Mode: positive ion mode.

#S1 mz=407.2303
120.0807 100 C8H10N+
223.1078 48 C11H15N2O3+
157.1336 39 C8H17N2O+
86.0965 38 C5H12N+
196.1443 13 C10H18N3O+
185.1284 12 C9H17N2O2+
166.0862 12 C9H12NO2+
197.1283 9 C10H17N2O2+
323.1961 8 C17H27N2O4+ (loss of C3H4N2O)
389.2198 6 C20H29N4O4+ (loss of H2O)
214.1549 6 C10H20N3O2+
129.0657 5 C5H9N2O2+
83.0604 5 C4H7N2+
84.0445 4 C4H6NO+
ID: [M+H]+ of C20H30N4O5; a weak lead is Gln-Leu-Phe, CC(C)CC(NC(=O)C(N)CCC(N)=O)C(=O)NC(Cc1ccccc1)C(=O)O or something close to it. Class: Polypeptides. Retention 2.4 min.
Possible structures for C20H30N4O5 [M+H]+ (probability): Gln-Leu-Phe, CC(C)CC(NC(=O)C(N)CCC(N)=O)C(=O)NC(Cc1ccccc1)C(=O)O 0.43; Gln-Ile-Phe, CCC(C)C(NC(=O)C(N)CCC(N)=O)C(=O)NC(Cc1ccccc1)C(=O)O 0.12; something else 0.45

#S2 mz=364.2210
364.2209 100 C17H31N3NaO4+ (precursor)
251.1364 51 C11H20N2NaO3+
154.0838 19 C6H13NNaO2+
233.1259 10 C11H18N2NaO2+
138.0525 8 C5H9NNaO2+
171.1488 4 C9H19N2O+
86.0966 4 C5H12N+
199.1069 2
120.0809 1
346.2095 1
116.0706 1
ID: [M+Na]+ of C17H31N3O4; a weak lead is diprotin A, CCC(C)C(N)C(=O)N1CCCC1C(=O)NC(C(=O)O)C(C)CC or something close to it. Retention 2.4 min.
Possible structures for C17H31N3O4 [M+Na]+ (probability): diprotin A, CCC(C)C(N)C(=O)N1CCCC1C(=O)NC(C(=O)O)C(C)CC 0.19; something else 0.81

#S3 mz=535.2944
147.0763 100 C5H11N2O3+
86.0965 83 C5H12N+
130.0499 43 C5H8NO3+
128.1069 36 C7H14NO+
120.0807 20 C8H10N+
241.1910 18 C13H25N2O2+
242.1497 16 C11H20N3O3+
212.1280 15 C11H18NO3+
294.1445 14 C14H20N3O4+
260.1601 13 C11H22N3O4+
325.2120 12 C17H29N2O4+
251.1751 11 C14H23N2O2+
84.0444 11 C4H6NO+
132.1018 8 C6H14NO2+
ID: Best ion formula, uncertain: C23H43N4O10+. Retention 2.4 min.

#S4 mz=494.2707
86.0965 100 C5H12N+
173.1284 87 C8H17N2O2+
215.1390 75 C10H19N2O3+
128.1069 49 C7H14NO+
201.1233 36 C9H17N2O3+
241.1908 29 C13H25N2O2+
243.1337 27 C11H19N2O4+
197.1283 25 C10H17N2O2+
299.1596 19 C14H23N2O5+
102.0550 18 C4H8NO2+
225.1235 15 C11H17N2O3+
120.0809 14 C8H10N+
269.1854 13 C14H25N2O3+
251.1386 13 C13H19N2O3+
ID: Ion C21H40N3O10+, likely [M+H]+ of C21H39N3O10; structure open. Retention 2.4 min.

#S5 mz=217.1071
155.0702 100 C8H11O3+ (loss of C2H6O2)
173.0808 95 C8H13O4+ (loss of C2H4O)
217.1071 80 C10H17O5+ (precursor)
111.0440 59 C6H7O2+
129.0544 19 C6H9O3+ (loss of C4H8O2)
83.0493 15 C5H7O+
101.0598 14 C5H9O2+
89.0598 13 C4H9O2+
199.0963 11 C10H15O4+ (loss of H2O)
127.0751 4 C7H11O2+ (loss of C3H6O3)
86.0965 2
171.0804 2
85.0649 2
83.0855 2
ID: Tentatively Lactone G (AA-DEG), O=C1CCCCC(=O)OCCOCCO1 (C10H16O5, [M+H]+). Retention 2.4 min.
Possible structures for C10H16O5 [M+H]+ (probability): Lactone G (AA-DEG), O=C1CCCCC(=O)OCCOCCO1 0.62; something else 0.38

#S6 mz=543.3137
229.1546 100 C11H21N2O3+
202.0821 46 C7H12N3O4+
86.0965 21 C5H12N+
157.0603 7 C6H9N2O3+
185.0557 6
147.0766 6 C5H11N2O3+
315.1655 4 C13H23N4O5+
183.1493 4 C10H19N2O+
115.0503 3
110.0710 3
130.0498 3
167.0450 3
284.1955 3
342.2381 3
ID: Ion C24H43N6O8+, likely [M+H]+ of C24H42N6O8; structure open. Retention 2.4 min.

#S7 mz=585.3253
183.1492 100 C10H19N2O+
342.2389 49 C17H32N3O4+
244.0927 46 C9H14N3O5+
211.1440 42 C11H19N2O2+
226.0823 26 C9H12N3O4+
323.1345 16
86.0965 15 C5H12N+
408.2243 15
84.0444 12 C4H6NO+
341.1455 12 C14H21N4O6+
426.2345 11 C19H32N5O6+
454.2289 9 C20H32N5O7+
209.0552 7 C9H9N2O4+
199.0717 7
ID: Ion C26H45N6O9+, likely [M+H]+ of C26H44N6O9; structure open. A better scan would help confirm this. Retention 2.4 min.

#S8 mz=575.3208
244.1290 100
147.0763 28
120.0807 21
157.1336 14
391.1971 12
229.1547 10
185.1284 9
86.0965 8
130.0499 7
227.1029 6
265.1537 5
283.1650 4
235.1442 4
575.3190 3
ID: Small ions: 130.0499 C5H8NO3+, 120.0807 C8H10N+, 86.0965 C5H12N+. Retention 2.5 min.

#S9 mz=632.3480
229.1547 100 C11H21N2O3+
86.0965 46 C5H12N+
632.3427 45 C28H50N5O11+ (precursor)
340.1861 33 C16H26N3O5+
275.1363 32
120.0808 31 C8H10N+
368.1821 29 C17H26N3O6+
350.1709 28 C17H24N3O5+
292.1647 25 C15H22N3O3+
183.1492 23 C10H19N2O+
322.1756 21 C16H24N3O4+
320.1602 20 C16H22N3O4+
217.1333 19 C13H17N2O+
161.0922 19 C6H13N2O3+
ID: Ion C28H50N5O11+, likely [M+H]+ of C28H49N5O11; structure open. A better scan would help confirm this. Retention 2.5 min.

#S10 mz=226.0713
166.0499 100 C8H8NO3+ (loss of C2H4O2)
95.0491 11 C6H7O+
110.0601 11 C6H8NO+
123.0440 9 C7H7O2+
122.0599 9 C7H8NO+
138.0548 7 C7H8NO2+ (loss of C3H4O3)
151.0263 4
ID: Tentatively HDMBOA, COc1ccc2c(c1)OC(O)C(=O)N2OC (C10H11NO5, [M+H]+). Retention 2.5 min.
Possible structures for C10H11NO5 [M+H]+ (probability): HDMBOA, COc1ccc2c(c1)OC(O)C(=O)N2OC 0.66; 4-hydroxy-2,7-dimethoxy-1,4-benzoxazin-3-one, COc1ccc2c(c1)OC(OC)C(=O)N2O 0.04; COC(=O)C(=O)Nc1cc(OC)ccc1O (in silico) 0.03; something else 0.27

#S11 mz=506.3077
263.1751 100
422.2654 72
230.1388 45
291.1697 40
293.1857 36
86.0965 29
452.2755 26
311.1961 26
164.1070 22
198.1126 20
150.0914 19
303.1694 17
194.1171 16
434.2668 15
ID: Losses from the precursor: 3 H2O to 452.2755. Small ions: 86.0965 C5H12N+. Retention 2.5 min.

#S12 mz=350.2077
157.1336 100 C8H17N2O+
86.0965 79 C5H12N+
185.1284 26 C9H17N2O2+
120.0807 17 C8H10N+
166.0863 17 C9H12NO2+
237.1232 2
ID: Likely Ile-Ala-Phe, CCC(C)C(N)C(=O)NC(C)C(=O)NC(Cc1ccccc1)C(=O)O or a close isomer (C18H27N3O4, [M+H]+). Class: Polypeptides. Retention 2.5 min.
Possible structures for C18H27N3O4 [M+H]+ (probability): Ile-Ala-Phe, CCC(C)C(N)C(=O)NC(C)C(=O)NC(Cc1ccccc1)C(=O)O 0.73; Leu-Ala-Phe, CC(C)CC(N)C(=O)NC(C)C(=O)NC(Cc1ccccc1)C(=O)O 0.06; something else 0.21

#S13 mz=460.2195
460.2182 100 C25H31N3NaO4+ (precursor)
260.1485 12 C13H21N2NaO2+•
86.0965 11 C5H12N+
246.1336 10 C12H19N2NaO2+•
314.1833 7 C16H25N3NaO2+
136.0757 6 C8H10NO+
123.1169 6 C9H15+
120.0803 5 C8H10N+
89.0594 4
110.0709 2 C5H8N3+
81.0697 2 C6H9+
169.0263 2 C9H6NaO2+
133.0851 1
87.0441 1 C4H7O2+
ID: [M+Na]+ of C25H31N3O4; a weak lead is Dicoumaroyl Spermidine, O=C(C=Cc1ccc(O)cc1)NCCCCNCCCNC(=O)C=Cc1ccc(O)cc1 or something close to it. This ion alone may not settle the call. Retention 2.5 min.

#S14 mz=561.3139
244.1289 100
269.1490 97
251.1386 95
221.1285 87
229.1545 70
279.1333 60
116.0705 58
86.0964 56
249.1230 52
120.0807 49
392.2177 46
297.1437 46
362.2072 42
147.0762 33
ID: Small ions: 120.0807 C8H10N+, 116.0705 C5H10NO2+, 86.0964 C5H12N+. Retention 2.5 min.

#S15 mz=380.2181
221.1284 100 C12H17N2O2+
187.1440 87 C9H19N2O2+
120.0807 43 C8H10N+
101.0709 26 C4H9N2O+
86.0965 23 C5H12N+
215.1393 20 C10H19N2O3+
249.1237 17 C13H17N2O3+
279.1697 8 C15H23N2O3+
177.1019 6 C10H13N2O+
176.1065 6 C11H14NO+
84.0445 5 C4H6NO+
143.1180 5 C7H15N2O+
166.0869 5 C9H12NO2+
142.1223 4
ID: Ion C19H30N3O5+, likely [M+H]+ of C19H29N3O5; structure open. Retention 2.6 min.
Possible structures for C19H29N3O5 [M+H]+ (probability): Thr-Phe-Ile, CCC(C)C(NC(=O)C(Cc1ccccc1)NC(=O)C(N)C(C)O)C(=O)O 0.16; Thr-Phe-Leu, CC(C)CC(NC(=O)C(Cc1ccccc1)NC(=O)C(N)C(C)O)C(=O)O 0.05; something else 0.79

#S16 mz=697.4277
211.1440 100 C11H19N2O2+
183.1494 64 C10H19N2O+
697.4252 54 C32H57N8O9+ (precursor)
86.0965 49 C5H12N+
324.2281 37 C17H30N3O3+
456.2829 20
147.0763 19 C5H11N2O3+
246.1442 11 C10H20N3O4+
409.3189 11
437.3104 10
110.0714 9 C5H8N3+
261.1193 8
551.3538 7
310.2122 7 C16H28N3O3+
ID: Ion C32H57N8O9+, likely [M+H]+ of C32H56N8O9; structure open. Retention 2.6 min.

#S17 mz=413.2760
86.0965 100 C5H12N+
185.1285 74 C9H17N2O2+
157.1336 62 C8H17N2O+
229.1547 51 C11H21N2O3+
116.0706 50 C5H10NO2+
298.2113 13 C15H28N3O3+
300.1912 11 C14H26N3O4+
169.0973 7 C8H13N2O2+
253.1909 7 C14H25N2O2+
141.1022 6 C7H13N2O+
413.2764 6 C20H37N4O5+ (precursor)
183.1491 6 C10H19N2O+
211.1438 5 C11H19N2O2+
130.0863 5 C6H12NO2+
ID: [M+H]+ of C20H36N4O5; a weak lead is CCC(C)C(N)C(=O)NC(CC(C)C)C(=O)NC(C)C(=O)N1CCCC1C(=O)O or something close to it. Retention 2.6 min.

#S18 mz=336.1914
177.1022 100 C10H13N2O+
120.0808 99 C8H10N+
86.0965 19 C5H12N+
205.0971 16 C11H13N2O2+
132.1020 9 C6H14NO2+
143.1180 3
146.0600 2
ID: Ion C17H26N3O4+, likely [M+H]+ of C17H25N3O4; structure open. Retention 2.6 min.
Possible structures for C17H25N3O4 [M+H]+ (probability): Gly-Phe-Leu, CC(C)CC(NC(=O)C(Cc1ccccc1)NC(=O)CN)C(=O)O 0.20; Gly-Phe-Ile, CCC(C)C(NC(=O)C(Cc1ccccc1)NC(=O)CN)C(=O)O 0.06; Phe-Gly-Leu, CC(C)CC(NC(=O)CNC(=O)C(N)Cc1ccccc1)C(=O)O 0.03; something else 0.71

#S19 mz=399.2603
86.0965 100 C5H12N+
116.0705 56 C5H10NO2+
143.1179 51 C7H15N2O+
171.1127 38 C8H15N2O2+
229.1546 31 C11H21N2O3+
284.1962 12 C14H26N3O3+
239.1753 8 C13H23N2O2+
75.0555 4
ID: [M+H]+ of C19H34N4O5; a weak lead is Ile-Gly-Leu-Pro, CCC(C)C(N)C(=O)NCC(=O)NC(CC(C)C)C(=O)N1CCCC1C(=O)O or something close to it. Retention 2.6 min.

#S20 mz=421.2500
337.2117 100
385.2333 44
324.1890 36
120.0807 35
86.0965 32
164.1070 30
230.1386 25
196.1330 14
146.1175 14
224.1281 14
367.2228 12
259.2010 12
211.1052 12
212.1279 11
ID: Small ions: 120.0807 C8H10N+, 86.0965 C5H12N+. Retention 2.6 min.

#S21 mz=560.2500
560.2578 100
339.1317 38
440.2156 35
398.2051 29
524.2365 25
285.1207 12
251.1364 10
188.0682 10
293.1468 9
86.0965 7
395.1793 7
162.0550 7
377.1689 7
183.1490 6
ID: Small ions: 86.0965 C5H12N+. Retention 2.6 min.

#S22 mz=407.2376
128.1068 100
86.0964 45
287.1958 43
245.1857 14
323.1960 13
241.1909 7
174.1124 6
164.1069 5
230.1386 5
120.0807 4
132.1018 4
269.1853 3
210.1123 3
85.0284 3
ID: Losses from the precursor: C6H10O5 to 245.1857. Small ions: 86.0964 C5H12N+. Candidate ion formulas, none certain: C18H35N2O8+ (score 0.18, explains 100%). Retention 2.6 min.

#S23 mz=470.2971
86.0965 100 C5H12N+
242.1498 46 C11H20N3O3+
116.0705 16 C5H10NO2+
229.1546 14 C11H21N2O3+
327.2386 11 C16H31N4O3+
355.2340 9 C17H31N4O4+
197.1284 6 C10H17N2O2+
214.1550 4
129.0658 3
ID: Ion C22H40N5O6+, likely [M+H]+ of C22H39N5O6; structure open. Retention 2.6 min.

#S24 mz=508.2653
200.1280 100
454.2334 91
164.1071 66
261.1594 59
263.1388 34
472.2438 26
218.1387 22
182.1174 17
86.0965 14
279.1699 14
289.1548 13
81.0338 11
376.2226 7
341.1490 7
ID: Losses from the precursor: 2 H2O to 472.2438, 3 H2O to 454.2334. Small ions: 86.0965 C5H12N+. Candidate ion formulas, none certain: C25H38N3O8+ (score 0.25, explains 100%). Retention 2.6 min.

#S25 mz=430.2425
216.1231 100 C10H18NO4+
430.2432 39 C21H36NO8+ (precursor)
159.0652 23 C7H11O4+ from *CCOC(=O)CCC(=O)OC
123.1168 23 C9H15+
115.0389 11 C5H7O3+ from *C(=O)CCC(=O)OC
102.0913 7 C5H12NO+
81.0700 7 C6H9+
84.0808 5 C5H10N+ tetrahydropyridinium (piperidine type)
99.0441 5 C5H7O2+
86.0965 4 C5H12N+
242.1384 4
176.0918 4
130.0497 3
84.0444 2
ID: [M+H]+ of C21H35NO8, probably COC(=O)CCC(=O)OCCN1C(C)(C)CC(OC(=O)CCC(=O)OC)CC1(C)C. Retention 2.7 min.
Possible structures for C21H35NO8 [M+H]+ (probability): COC(=O)CCC(=O)OCCN1C(C)(C)CC(OC(=O)CCC(=O)OC)CC1(C)C 0.77; something else 0.23

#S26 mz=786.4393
584.3447 100
471.2599 59
136.0756 53 C8H10NO+
183.1492 48 C10H19N2O+
261.1229 46 C14H17N2O3+
358.1763 45
233.1284 44 C13H17N2O2+
211.1442 37 C11H19N2O2+
443.2649 37
86.0965 32 C5H12N+
786.4417 26 C39H60N7O10+ (precursor)
556.3499 26
203.1026 25
126.0549 17 C6H8NO2+
ID: Best ion formula, uncertain: C39H60N7O10+. Retention 2.7 min.

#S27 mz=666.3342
263.1387 100 C14H19N2O3+
340.1869 30 C16H26N3O5+
292.1651 27 C15H22N3O3+
368.1819 26 C17H26N3O6+
320.1600 25 C16H22N3O4+
350.1708 24 C17H24N3O5+
322.1757 22 C16H24N3O4+
179.0814 20 C9H11N2O2+
244.1289 17 C10H18N3O4+
86.0964 16 C5H12N+
197.1285 16 C10H17N2O2+
192.0654 15 C10H10NO3+
497.2398 13 C25H37O10+
275.1392 13 C15H19N2O3+
ID: Best ion formula, uncertain: C31H48N5O11+. A better scan would help confirm this. Retention 2.7 min.

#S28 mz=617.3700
244.1289 100 C10H18N3O4+
229.1546 49 C11H21N2O3+
230.1387 47
147.0763 26 C5H11N2O3+
86.0965 26 C5H12N+
307.2009 25 C17H27N2O3+
335.1963 24
277.1906 23 C16H25N2O2+
212.1282 18 C11H18NO3+
305.1857 17 C17H25N2O3+
325.2119 16
194.1178 15 C11H16NO2+
199.1803 15 C11H23N2O+
391.1974 12 C19H27N4O5+
ID: Best ion formula, uncertain: C31H49N6O7+. A better scan would help confirm this. Retention 2.7 min.

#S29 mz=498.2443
128.1069 100 C7H14NO+
86.0965 76 C5H12N+
120.0807 62 C8H10N+
275.1753 47 C16H23N2O2+
378.2024 32 C19H28N3O5+
162.0912 29 C10H12NO+
223.1078 26 C11H15N2O3+
303.1699 22 C17H23N2O3+
233.1651 20 C14H21N2O+
285.1594 16 C17H21N2O2+
230.1382 16 C11H20NO4+
261.1597 16 C15H21N2O2+
229.1707 13 C15H21N2+
359.1966 11 C20H27N2O4+
ID: Best ion formula, uncertain: C23H36N3O9+. Retention 2.7 min.

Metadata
Organism: Zea mays, Bacillus subtilis
Acquired on: Q-Exactive
Preparation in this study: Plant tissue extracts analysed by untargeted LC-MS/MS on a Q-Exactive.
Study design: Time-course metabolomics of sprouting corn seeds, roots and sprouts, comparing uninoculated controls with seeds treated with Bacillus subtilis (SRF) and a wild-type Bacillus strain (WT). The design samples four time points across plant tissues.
Sample: time: time point T1; material: seed
Project: Corn Time Laps II
